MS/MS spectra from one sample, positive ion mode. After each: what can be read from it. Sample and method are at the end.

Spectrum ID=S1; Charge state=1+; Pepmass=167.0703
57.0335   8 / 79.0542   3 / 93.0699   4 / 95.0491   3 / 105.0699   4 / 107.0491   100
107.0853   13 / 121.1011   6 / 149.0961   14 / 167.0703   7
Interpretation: Tentatively methyl 4-hydroxyphenylacetate, COC(=O)Cc1ccc(O)cc1 or a related isomer (C9H10O3, [M+H]+). RT 4.9 min.
Candidates for C9H10O3 [M+H]+, with the chance of each: 0.12 methyl 4-hydroxyphenylacetate, COC(=O)Cc1ccc(O)cc1; 0.05 3-(4-hydroxyphenyl)propionic acid, O=C(O)CCc1ccc(O)cc1; 0.83 something else
Peak assignments: 57.0335 C3H5O+; 93.0699 C7H9+ (loss of C2H2O3); 107.0491 C7H7O+ (loss of C2H4O2); 167.0703 C9H11O3+ (precursor)

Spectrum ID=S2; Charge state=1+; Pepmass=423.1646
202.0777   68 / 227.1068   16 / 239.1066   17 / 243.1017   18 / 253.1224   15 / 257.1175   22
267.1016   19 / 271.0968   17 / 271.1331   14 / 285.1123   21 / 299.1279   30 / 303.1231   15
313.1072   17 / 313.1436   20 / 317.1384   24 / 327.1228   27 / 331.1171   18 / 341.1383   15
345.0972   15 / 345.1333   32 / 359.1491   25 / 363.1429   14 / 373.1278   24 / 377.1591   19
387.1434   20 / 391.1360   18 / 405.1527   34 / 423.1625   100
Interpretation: Ion C21H27O9+, likely [M+H]+ of C21H26O9; structure open. RT 5.0 min.
Peak assignments: 227.1068 C15H15O2+; 239.1066 C16H15O2+; 243.1017 C15H15O3+; 253.1224 C17H17O2+; 257.1175 C16H17O3+; 271.0968 C16H15O4+; 271.1331 C17H19O3+; 285.1123 C17H17O4+; 299.1279 C18H19O4+; 303.1231 C17H19O5+; 313.1072 C18H17O5+; 313.1436 C19H21O4+; 317.1384 C18H21O5+; 327.1228 C19H19O5+ (loss of C2H8O4); 331.1171 C18H19O6+ (loss of C3H8O3); 341.1383 C20H21O5+ (loss of CH6O4); 345.0972 C18H17O7+ (loss of C3H10O2); 345.1333 C19H21O6+ (loss of C2H6O3); 359.1491 C20H23O6+ (loss of CH2O2 + H2O); 363.1429 C19H23O7+ (loss of C2H4O2); 373.1278 C20H21O7+ (loss of CH6O2); 377.1591 C20H25O7+ (loss of CH2O2); 387.1434 C21H23O7+ (loss of 2 H2O); 423.1625 C21H27O9+ (precursor)

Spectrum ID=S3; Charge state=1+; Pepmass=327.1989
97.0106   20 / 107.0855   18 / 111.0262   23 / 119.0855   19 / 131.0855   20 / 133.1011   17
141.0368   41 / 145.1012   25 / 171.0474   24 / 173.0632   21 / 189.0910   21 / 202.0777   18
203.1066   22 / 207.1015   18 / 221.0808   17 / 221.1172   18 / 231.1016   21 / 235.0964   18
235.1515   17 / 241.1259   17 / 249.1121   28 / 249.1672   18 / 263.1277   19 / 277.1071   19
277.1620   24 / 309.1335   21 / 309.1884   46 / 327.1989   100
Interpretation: Ion formula C18H31O3S+; adduct and structure open. A better scan would help confirm this. RT 4.9 min.
Peak assignments: 97.0106 C5H5S+; 107.0855 C8H11+; 111.0262 C6H7S+; 119.0855 C9H11+; 131.0855 C10H11+; 133.1011 C10H13+; 141.0368 C7H9OS+; 145.1012 C11H13+; 171.0474 C8H11O2S+; 173.0632 C8H13O2S+; 207.1015 C12H15O3+; 221.1172 C13H17O3+; 235.1515 C15H23S+ (loss of C3H8O3); 241.1259 C13H21O2S+ (loss of C5H10O); 249.1672 C16H25S+ (loss of C2H6O3); 277.1620 C17H25OS+ (loss of CH6O2); 309.1884 C18H29O2S+ (loss of H2O); 327.1989 C18H31O3S+ (precursor)

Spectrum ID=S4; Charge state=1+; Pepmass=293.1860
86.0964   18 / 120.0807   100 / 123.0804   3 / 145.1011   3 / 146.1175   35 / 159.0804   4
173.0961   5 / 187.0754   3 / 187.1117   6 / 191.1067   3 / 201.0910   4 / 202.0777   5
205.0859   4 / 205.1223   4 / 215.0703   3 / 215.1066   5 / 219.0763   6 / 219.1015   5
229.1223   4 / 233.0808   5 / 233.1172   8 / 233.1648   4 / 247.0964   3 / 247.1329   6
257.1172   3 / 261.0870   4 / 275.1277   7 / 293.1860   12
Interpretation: Tentatively COC(=O)C(CC(C)C)NC(=O)C(N)Cc1ccccc1 or a related isomer (C16H24N2O3, [M+H]+). RT 5.0 min.
Candidates for C16H24N2O3 [M+H]+, with the chance of each: 0.30 COC(=O)C(CC(C)C)NC(=O)C(N)Cc1ccccc1; 0.70 something else
Peak assignments: 86.0964 C5H12N+; 120.0807 C8H10N+; 146.1175 C7H16NO2+; 159.0804 C11H11O+; 173.0961 C12H13O+; 187.1117 C13H15O+; 205.0859 C12H13O3+ (loss of C4H12N2); 205.1223 C13H17O2+ (loss of C3H8N2O); 215.1066 C14H15O2+ (loss of C2H10N2O); 219.1015 C13H15O3+ (loss of C3H10N2); 229.1223 C15H17O2+ (loss of CH8N2O); 233.1172 C14H17O3+ (loss of C2H8N2); 247.1329 C15H19O3+ (loss of CH6N2); 293.1860 C16H25N2O3+ (precursor)

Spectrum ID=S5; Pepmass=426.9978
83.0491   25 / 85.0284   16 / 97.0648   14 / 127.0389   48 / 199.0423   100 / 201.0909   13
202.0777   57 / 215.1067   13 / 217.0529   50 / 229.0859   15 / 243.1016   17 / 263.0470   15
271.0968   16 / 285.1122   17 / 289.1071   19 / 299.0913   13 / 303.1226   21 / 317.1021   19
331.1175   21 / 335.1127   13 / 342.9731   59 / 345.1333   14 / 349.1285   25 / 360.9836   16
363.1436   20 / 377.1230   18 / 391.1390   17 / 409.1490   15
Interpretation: By mass alone: 127.0389 C6H7O3+, 97.0648 C6H9O+, 85.0284 C4H5O2+, 83.0491 C5H7O+. RT 5.1 min.

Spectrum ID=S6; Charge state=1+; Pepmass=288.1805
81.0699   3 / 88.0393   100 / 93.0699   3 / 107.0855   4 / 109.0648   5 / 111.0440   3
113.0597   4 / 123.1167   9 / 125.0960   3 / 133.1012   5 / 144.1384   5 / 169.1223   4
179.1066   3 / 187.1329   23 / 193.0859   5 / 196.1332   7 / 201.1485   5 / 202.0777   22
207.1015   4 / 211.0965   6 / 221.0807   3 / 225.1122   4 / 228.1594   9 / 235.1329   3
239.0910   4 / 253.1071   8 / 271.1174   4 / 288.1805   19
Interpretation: Ion C14H26NO5+, likely [M+H]+ of C14H25NO5; structure open. RT 4.9 min.
Peak assignments: 88.0393 C3H6NO2+; 109.0648 C7H9O+; 113.0597 C6H9O2+; 123.1167 C9H15+; 133.1012 C10H13+; 144.1384 C8H18NO+; 187.1329 C10H19O3+; 193.0859 C11H13O3+ (loss of C3H13NO2); 196.1332 C11H18NO2+ (loss of C3H8O3); 201.1485 C11H21O3+ (loss of C3H5NO2); 211.0965 C11H15O4+ (loss of C3H11NO); 225.1122 C12H17O4+ (loss of C2H9NO); 228.1594 C12H22NO3+ (loss of C2H4O2); 288.1805 C14H26NO5+ (precursor)

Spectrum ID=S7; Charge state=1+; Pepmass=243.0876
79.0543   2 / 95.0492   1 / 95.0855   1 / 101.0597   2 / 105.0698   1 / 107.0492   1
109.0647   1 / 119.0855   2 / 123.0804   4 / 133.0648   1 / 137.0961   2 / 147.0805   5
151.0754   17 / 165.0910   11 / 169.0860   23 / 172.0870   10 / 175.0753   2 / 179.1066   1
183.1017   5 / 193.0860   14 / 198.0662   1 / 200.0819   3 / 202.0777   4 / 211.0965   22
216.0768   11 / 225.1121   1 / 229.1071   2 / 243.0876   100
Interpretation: Ion formula C12H11N4O2+; adduct and structure open. RT 4.9 min.

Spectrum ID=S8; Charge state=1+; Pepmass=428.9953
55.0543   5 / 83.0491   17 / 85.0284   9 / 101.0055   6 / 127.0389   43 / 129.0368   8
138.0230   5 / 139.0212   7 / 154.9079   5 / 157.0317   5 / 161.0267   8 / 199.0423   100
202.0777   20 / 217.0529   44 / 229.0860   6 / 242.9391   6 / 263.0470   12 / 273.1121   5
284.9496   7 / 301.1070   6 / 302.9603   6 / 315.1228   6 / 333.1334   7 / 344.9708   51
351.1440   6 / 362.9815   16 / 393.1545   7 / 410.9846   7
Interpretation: By mass alone: 127.0389 C6H7O3+, 85.0284 C4H5O2+, 83.0491 C5H7O+, 55.0543 C4H7+. RT 5.1 min.

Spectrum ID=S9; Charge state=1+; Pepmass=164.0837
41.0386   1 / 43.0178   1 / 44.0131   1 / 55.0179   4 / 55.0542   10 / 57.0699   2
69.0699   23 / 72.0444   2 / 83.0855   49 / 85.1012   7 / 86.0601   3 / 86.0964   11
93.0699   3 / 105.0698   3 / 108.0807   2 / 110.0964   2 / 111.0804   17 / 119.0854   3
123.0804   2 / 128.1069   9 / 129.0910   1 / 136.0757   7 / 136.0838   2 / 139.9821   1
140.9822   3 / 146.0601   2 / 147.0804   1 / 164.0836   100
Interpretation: Mass differences fit HCl to 128.1069. By mass alone: 136.0757 C8H10NO+, 128.1069 C7H14NO+, 119.0854 C9H11+, 111.0804 C7H11O+, 105.0698 C8H9+, 93.0699 C7H9+, 86.0964 C5H12N+, 86.0601 C4H8NO+, 85.1012 C6H13+, 83.0855 C6H11+, 69.0699 C5H9+, 55.0542 C4H7+, 55.0179 C3H3O+. Often a marker: 86.0964 (leucine or isoleucine immonium); isomers are possible. RT 5.2 min.

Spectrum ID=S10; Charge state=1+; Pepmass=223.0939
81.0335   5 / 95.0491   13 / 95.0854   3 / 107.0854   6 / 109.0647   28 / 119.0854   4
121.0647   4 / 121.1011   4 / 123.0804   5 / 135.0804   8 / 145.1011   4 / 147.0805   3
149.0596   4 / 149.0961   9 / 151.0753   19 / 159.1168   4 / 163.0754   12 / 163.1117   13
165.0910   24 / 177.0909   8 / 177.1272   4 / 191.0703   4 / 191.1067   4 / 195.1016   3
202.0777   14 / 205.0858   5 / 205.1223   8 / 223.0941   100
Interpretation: Ion C10H16NaO4+, likely [M+Na]+ of C10H16O4; structure open. RT 4.9 min.
Peak assignments: 81.0335 C5H5O+; 95.0491 C6H7O+; 95.0854 C7H11+; 107.0854 C8H11+; 109.0647 C7H9O+; 119.0854 C9H11+; 121.0647 C8H9O+; 135.0804 C9H11O+ (loss of CH5NaO3); 147.0805 C10H11O+ (loss of H5NaO3); 149.0596 C9H9O2+ (loss of CH7NaO2); 149.0961 C10H13O+ (loss of H3NaO3); 151.0753 C9H11O2+ (loss of CH5NaO2); 163.0754 C10H11O2+ (loss of H5NaO2); 165.0910 C10H13O2+ (loss of H3NaO2); 223.0941 C10H16NaO4+ (precursor)

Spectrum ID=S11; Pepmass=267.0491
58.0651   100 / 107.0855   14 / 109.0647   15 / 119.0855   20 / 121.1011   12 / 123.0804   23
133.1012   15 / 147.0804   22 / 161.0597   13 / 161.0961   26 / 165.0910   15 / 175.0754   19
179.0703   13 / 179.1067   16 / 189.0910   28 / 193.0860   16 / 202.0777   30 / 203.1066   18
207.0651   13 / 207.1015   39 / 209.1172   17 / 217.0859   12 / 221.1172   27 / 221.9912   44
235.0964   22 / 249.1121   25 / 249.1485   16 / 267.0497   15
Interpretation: Tentatively 5-Bromo-DMT, CN(C)CCc1c[nH]c2ccc(Br)cc12 or a related isomer (C12H15BrN2, [M+H]+). Some main peaks are unassigned, so the spectrum may be mixed. RT 4.8 min.

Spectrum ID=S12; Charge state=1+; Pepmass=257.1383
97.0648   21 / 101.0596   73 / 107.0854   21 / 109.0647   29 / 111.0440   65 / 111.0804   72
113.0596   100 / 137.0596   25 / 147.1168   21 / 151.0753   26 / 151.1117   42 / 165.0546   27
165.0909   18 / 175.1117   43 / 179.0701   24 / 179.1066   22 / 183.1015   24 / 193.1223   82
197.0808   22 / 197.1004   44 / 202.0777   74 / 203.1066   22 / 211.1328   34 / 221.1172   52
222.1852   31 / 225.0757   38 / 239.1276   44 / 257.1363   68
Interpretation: Mass differences fit H2O to 239.1276, 2 H2O to 221.1172, CH2O2 + H2O to 193.1223, C6H10O4 to 111.0804. By mass alone: 165.0909 C10H13O2+, 151.1117 C10H15O+, 151.0753 C9H11O2+, 147.1168 C11H15+, 137.0596 C8H9O2+, 113.0596 C6H9O2+, 111.0804 C7H11O+, 111.0440 C6H7O2+, 109.0647 C7H9O+, 107.0854 C8H11+, 101.0596 C5H9O2+, 97.0648 C6H9O+. RT 4.7 min.

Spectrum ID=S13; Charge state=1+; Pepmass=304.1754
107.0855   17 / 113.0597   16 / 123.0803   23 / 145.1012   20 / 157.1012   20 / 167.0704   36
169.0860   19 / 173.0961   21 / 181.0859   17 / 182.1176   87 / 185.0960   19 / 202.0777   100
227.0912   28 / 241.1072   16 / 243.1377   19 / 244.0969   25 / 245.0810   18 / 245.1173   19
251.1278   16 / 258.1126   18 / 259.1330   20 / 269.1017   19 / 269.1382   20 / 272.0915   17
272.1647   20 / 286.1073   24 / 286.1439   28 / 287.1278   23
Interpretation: Ion C14H26NO6+, likely [M+H]+ of C14H25NO6; structure open. A better scan would help confirm this. RT 5.0 min.
Peak assignments: 107.0855 C8H11+; 113.0597 C6H9O2+; 145.1012 C11H13+; 157.1012 C12H13+; 167.0704 C9H11O3+; 169.0860 C9H13O3+; 173.0961 C12H13O+; 182.1176 C10H16NO2+; 185.0960 C13H13O+; 227.0912 C11H15O5+ (loss of C3H11NO); 241.1072 C12H17O5+ (loss of C2H9NO); 251.1278 C14H19O4+ (loss of 2 H2O + NH3); 269.1382 C14H21O5+ (loss of H2O + NH3)

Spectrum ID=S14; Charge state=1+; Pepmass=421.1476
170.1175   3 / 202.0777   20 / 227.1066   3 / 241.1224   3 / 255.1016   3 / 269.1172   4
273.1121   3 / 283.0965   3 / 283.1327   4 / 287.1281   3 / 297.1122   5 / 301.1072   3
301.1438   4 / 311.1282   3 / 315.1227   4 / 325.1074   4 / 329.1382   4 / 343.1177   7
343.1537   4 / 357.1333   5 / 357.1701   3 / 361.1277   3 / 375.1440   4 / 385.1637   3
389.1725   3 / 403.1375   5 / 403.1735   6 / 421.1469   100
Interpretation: Ion C21H25O9+, likely [M+H]+ of C21H24O9; structure open. A better scan would help confirm this. RT 5.2 min.
Peak assignments: 227.1066 C15H15O2+; 241.1224 C16H17O2+; 255.1016 C16H15O3+; 269.1172 C17H17O3+; 273.1121 C16H17O4+; 283.0965 C17H15O4+; 283.1327 C18H19O3+; 287.1281 C17H19O4+; 297.1122 C18H17O4+; 301.1072 C17H17O5+; 301.1438 C18H21O4+; 311.1282 C19H19O4+; 315.1227 C18H19O5+; 325.1074 C19H17O5+ (loss of C2H8O4); 329.1382 C19H21O5+ (loss of C2H4O4); 343.1177 C19H19O6+ (loss of C2H6O3); 343.1537 C20H23O5+ (loss of CH2O4); 357.1333 C20H21O6+ (loss of CH2O2 + H2O); 361.1277 C19H21O7+ (loss of C2H4O2); 375.1440 C20H23O7+ (loss of CH2O2); 403.1375 C21H23O8+ (loss of H2O); 421.1469 C21H25O9+ (precursor)

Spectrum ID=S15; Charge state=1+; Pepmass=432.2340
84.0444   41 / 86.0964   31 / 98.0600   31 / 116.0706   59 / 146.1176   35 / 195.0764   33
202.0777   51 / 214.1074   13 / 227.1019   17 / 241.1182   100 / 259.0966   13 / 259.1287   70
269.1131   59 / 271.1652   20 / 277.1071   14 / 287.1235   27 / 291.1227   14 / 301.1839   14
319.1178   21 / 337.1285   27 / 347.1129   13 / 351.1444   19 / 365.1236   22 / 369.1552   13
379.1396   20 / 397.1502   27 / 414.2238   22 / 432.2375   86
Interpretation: Mass differences fit H2O to 414.2238. Tentative formulas, best first: C19H34N3O8+ (76% of fragment height). The first would be C19H33N3O8 as [M+H]+. Assuming C19H34N3O8+: assigned ions: 414.2238 C19H32N3O7+, 291.1227 C16H19O5+, 287.1235 C12H19N2O6+, 271.1652 C13H23N2O4+, 269.1131 C12H17N2O5+, 259.1287 C11H19N2O5+, 241.1182 C11H17N2O4+, 227.1019 C10H15N2O4+, 214.1074 C10H16NO4+, 195.0764 C9H11N2O3+, 146.1176 C7H16NO2+, 116.0706 C5H10NO2+, 98.0600 C5H8NO+, 86.0964 C5H12N+, 84.0444 C4H6NO+. RT 4.8 min.

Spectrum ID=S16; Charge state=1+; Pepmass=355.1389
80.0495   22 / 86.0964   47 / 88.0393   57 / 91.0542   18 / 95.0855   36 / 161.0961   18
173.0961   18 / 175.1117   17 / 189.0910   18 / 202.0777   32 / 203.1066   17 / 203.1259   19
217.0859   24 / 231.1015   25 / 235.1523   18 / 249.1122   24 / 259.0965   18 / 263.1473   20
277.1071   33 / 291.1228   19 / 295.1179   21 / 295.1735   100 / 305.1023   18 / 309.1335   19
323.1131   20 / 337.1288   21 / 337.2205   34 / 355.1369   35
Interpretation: Mass differences fit H2O to 337.1288, CH4O to 323.1131, CH2O2 to 309.1335, C2H4O2 to 295.1179. By mass alone: 95.0855 C7H11+, 91.0542 C7H7+, 88.0393 C3H6NO2+, 86.0964 C5H12N+, 80.0495 C5H6N+. Often a marker: 91.0542 (benzyl or tropylium), 86.0964 (leucine or isoleucine immonium); isomers are possible. RT 5.1 min.

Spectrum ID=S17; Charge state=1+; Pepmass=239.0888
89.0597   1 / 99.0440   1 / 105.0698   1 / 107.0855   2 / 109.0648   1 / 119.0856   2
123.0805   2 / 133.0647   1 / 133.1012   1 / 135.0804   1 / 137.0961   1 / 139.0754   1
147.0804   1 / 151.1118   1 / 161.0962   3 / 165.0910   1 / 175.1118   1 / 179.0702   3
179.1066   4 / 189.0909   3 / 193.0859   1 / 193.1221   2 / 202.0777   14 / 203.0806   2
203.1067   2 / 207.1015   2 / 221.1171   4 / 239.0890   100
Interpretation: Best ion formula, uncertain: C10H16NaO5+. RT 5.1 min.

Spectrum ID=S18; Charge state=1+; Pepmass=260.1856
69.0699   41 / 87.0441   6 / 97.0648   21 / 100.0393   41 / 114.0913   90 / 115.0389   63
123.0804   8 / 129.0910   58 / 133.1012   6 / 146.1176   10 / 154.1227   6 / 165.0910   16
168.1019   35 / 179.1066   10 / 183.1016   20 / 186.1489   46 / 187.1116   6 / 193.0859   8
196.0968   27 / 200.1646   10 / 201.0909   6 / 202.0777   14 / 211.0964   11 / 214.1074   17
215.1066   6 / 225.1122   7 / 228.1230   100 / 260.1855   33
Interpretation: Best ion formula, uncertain: C13H26NO4+. RT 4.8 min.
Peak assignments: 69.0699 C5H9+; 87.0441 C4H7O2+; 97.0648 C6H9O+; 100.0393 C4H6NO2+; 114.0913 C6H12NO+; 115.0389 C5H7O3+; 129.0910 C7H13O2+; 133.1012 C10H13+; 146.1176 C7H16NO2+; 154.1227 C9H16NO+; 165.0910 C10H13O2+ (loss of C3H13NO2); 179.1066 C11H15O2+ (loss of C2H11NO2); 183.1016 C10H15O3+ (loss of C3H11NO); 186.1489 C10H20NO2+ (loss of C3H6O2); 200.1646 C11H22NO2+ (loss of C2H4O2); 260.1855 C13H26NO4+ (precursor)

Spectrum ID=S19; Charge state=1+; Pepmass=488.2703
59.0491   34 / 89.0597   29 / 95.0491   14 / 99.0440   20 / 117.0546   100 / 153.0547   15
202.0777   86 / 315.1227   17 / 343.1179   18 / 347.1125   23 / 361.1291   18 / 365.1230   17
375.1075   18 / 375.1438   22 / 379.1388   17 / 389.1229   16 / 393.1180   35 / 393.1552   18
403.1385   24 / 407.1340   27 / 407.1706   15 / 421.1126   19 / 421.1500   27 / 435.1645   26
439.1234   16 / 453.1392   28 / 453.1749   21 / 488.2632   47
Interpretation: Ion C20H42NO12+, likely [M+NH4]+ of C20H38O12; structure open. Some main peaks are unassigned, so the spectrum may be mixed. RT 5.0 min.

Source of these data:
Source given for the study: environmental samples
Study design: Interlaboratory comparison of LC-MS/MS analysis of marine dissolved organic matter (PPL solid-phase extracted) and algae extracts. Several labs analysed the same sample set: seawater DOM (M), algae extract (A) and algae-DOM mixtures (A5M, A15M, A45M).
Sample metadata: material: algae extract 15% in marine DOM; method: laboratory 19; extract: PPL solid-phase extraction
Dataset: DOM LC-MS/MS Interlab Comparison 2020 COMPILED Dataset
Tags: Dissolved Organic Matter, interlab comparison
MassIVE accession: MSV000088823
